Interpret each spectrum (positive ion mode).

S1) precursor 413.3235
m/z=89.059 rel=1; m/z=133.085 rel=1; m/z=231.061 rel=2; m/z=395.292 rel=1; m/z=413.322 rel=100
Composition C22H46NaO5+; not identified further. This ion alone may not settle the call. It comes off at 10.7 min.

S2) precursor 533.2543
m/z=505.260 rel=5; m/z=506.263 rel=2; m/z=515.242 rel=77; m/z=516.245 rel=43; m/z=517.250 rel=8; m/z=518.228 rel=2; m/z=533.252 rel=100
Ion formula probably C33H33N4O3+. (p = 0.60). It comes off at 10.8 min.
Peaks: 533.252 C33H33N4O3+ (precursor); 515.242 C33H31N4O2+ loss of H2O

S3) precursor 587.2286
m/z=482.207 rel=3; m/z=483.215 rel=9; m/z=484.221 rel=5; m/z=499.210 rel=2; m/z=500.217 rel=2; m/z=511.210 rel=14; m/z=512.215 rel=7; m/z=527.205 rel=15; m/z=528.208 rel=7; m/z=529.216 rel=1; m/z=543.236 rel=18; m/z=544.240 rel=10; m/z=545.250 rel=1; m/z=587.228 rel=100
Ion formula probably C35H31N4O5+. A better scan would help confirm this. (p = 0.73). It comes off at 10.8 min.
Peaks: 587.228 C35H31N4O5+ (precursor); 543.236 C34H31N4O3+ loss of CO2; 527.205 C33H27N4O3+ loss of C2H4O2; 511.210 C33H27N4O2+ loss of C2H4O3; 500.217 C32H28N4O2+•; 499.210 C32H27N4O2+ loss of C3H4O3
Chance of each structure for C35H30N4O5 [M+H]+: C=CC1=C(C)c2cc3[nH]c(c(C=CC(=O)O)c3C)c3c4nc(cc5[nH]c(cc1n2)c(C)c5C=C)C(C)=C4C(=O)C3C(=O)OC, p=27%; something else, p=73%

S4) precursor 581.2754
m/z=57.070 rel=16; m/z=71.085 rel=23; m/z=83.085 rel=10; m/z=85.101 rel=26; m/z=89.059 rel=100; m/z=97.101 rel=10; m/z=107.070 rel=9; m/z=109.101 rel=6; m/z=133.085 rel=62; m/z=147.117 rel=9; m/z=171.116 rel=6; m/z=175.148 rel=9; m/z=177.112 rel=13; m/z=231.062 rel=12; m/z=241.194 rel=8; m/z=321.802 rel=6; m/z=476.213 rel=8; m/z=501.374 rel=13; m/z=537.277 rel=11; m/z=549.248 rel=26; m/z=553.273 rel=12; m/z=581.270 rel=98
Ion C34H37N4O5+, likely [M+H]+ of C34H36N4O5; structure open. A better scan would help confirm this. (p = 0.89). It comes off at 10.9 min.
Peaks: 581.270 C34H37N4O5+ (precursor); 549.248 C33H33N4O4+ loss of CH4O; 241.194 C18H25+; 231.062 C11H9N3O3+•; 171.116 C13H15+; 147.117 C11H15+; 109.101 C8H13+; 107.070 C4H11O3+; 97.101 C7H13+; 85.101 C6H13+; 83.085 C6H11+; 71.085 C5H11+; 57.070 C4H9+
Chance of each structure for C34H36N4O5 [M+H]+: C=CC1=C(C)c2cc3nc(c4c5[nH]c(cc6[nH]c(cc1n2)C(C)C6CC)c(C)c5C(=O)OC4=O)C(CCC(=O)OC)C3C, p=26%; something else, p=74%

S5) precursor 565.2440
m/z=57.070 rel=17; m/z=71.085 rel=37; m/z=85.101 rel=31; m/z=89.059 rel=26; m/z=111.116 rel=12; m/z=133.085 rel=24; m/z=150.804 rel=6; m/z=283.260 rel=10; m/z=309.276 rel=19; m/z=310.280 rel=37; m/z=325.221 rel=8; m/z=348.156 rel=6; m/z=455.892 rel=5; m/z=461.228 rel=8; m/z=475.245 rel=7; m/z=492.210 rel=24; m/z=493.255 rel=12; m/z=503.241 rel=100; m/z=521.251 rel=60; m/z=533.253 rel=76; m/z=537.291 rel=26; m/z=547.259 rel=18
Mass differences fit CO2 to 521.251. Small ions: 111.116 C8H15+, 89.059 C4H9O2+, 85.101 C6H13+, 71.085 C5H11+, 57.070 C4H9+. Commonly read as 89.059 (polyethylene glycol unit), though other structures fit. It comes off at 10.9 min.

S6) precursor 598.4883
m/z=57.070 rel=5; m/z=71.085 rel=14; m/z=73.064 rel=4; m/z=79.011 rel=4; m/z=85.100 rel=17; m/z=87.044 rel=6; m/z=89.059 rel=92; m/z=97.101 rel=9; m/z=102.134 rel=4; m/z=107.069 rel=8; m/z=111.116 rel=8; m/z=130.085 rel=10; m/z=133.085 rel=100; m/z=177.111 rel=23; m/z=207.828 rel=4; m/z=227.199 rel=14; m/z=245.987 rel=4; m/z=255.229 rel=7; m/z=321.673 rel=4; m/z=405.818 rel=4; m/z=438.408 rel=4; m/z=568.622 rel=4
Tentatively CCCCCCCCCCCCCCCOCCOCCOCCOCCOCCOCCOCCOCCO or a related isomer (C31H64O9, [M+NH4]+). Class: Organooxygen compounds. (p = 0.60). It comes off at 10.9 min.
Peaks: 227.199 C14H27O2+; 111.116 C8H15+; 107.069 C4H11O3+; 97.101 C7H13+; 87.044 C4H7O2+; 85.100 C6H13+; 73.064 C4H9O+; 71.085 C5H11+; 57.070 C4H9+
Chance of each structure for C31H64O9 [M+NH4]+: CCCCCCCCCCCCCCCOCCOCCOCCOCCOCCOCCOCCOCCO, p=60%; something else, p=40%

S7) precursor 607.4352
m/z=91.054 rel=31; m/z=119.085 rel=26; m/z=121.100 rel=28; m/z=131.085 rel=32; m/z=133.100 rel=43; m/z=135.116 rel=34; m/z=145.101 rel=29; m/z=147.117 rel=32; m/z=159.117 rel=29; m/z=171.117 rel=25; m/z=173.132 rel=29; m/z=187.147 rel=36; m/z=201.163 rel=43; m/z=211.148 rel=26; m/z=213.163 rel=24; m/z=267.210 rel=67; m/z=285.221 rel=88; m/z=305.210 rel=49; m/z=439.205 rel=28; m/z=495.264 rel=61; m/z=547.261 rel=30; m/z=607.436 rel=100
Ion formula probably C39H59O5+. It comes off at 11.0 min.
Peaks: 607.436 C39H59O5+ (precursor); 305.210 C19H29O3+; 285.221 C20H29O+; 267.210 C20H27+; 213.163 C16H21+; 201.163 C15H21+; 187.147 C14H19+; 173.132 C13H17+; 171.117 C13H15+; 147.117 C11H15+; 145.101 C11H13+; 135.116 C10H15+; 131.085 C10H11+; 121.100 C9H13+; 119.085 C9H11+; 91.054 C7H7+

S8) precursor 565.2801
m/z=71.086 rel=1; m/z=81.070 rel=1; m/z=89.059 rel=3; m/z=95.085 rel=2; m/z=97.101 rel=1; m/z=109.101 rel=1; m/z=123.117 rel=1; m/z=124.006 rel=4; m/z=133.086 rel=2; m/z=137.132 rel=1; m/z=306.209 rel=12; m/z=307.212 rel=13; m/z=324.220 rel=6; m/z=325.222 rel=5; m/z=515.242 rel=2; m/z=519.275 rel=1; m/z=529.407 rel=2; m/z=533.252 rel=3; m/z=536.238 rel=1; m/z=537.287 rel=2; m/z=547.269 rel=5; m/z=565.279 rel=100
Ion formula probably C34H37N4O4+. It comes off at 11.0 min.

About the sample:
Source given for the study: environmental samples
Instrument: LTQ Orbitrap Elite
Study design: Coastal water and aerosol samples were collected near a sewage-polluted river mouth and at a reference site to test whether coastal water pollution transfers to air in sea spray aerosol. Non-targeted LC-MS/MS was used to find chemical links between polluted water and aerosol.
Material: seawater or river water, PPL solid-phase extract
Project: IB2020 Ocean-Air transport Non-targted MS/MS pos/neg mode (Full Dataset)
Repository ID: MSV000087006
